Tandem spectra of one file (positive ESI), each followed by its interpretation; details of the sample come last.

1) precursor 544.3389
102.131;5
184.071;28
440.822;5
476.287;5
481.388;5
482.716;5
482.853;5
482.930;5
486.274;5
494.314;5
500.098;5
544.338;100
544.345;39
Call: Ion formula probably C28H51NO7P+. Observed at 2.0 min.

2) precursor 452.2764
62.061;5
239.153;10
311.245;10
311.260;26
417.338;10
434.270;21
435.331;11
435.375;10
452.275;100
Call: A weak lead: LPE 16:1, C21H42NO7P, [M+H]+. This scan alone may not settle the call. Observed at 2.2 min.
Peaks: 452.275: C21H43NO7P+ precursor | 434.270: C21H41NO6P+ (loss of H2O) | 311.260: C19H35O3+ (loss of C2H8NO4P) | 62.061: C2H8NO+

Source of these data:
Species: Homo sapiens
Preparation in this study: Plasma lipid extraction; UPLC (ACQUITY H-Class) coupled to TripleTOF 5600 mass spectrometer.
Material: plasma
Data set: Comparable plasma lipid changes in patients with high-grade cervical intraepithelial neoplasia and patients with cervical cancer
Tags: Cervical cancer, Lipid metabolism
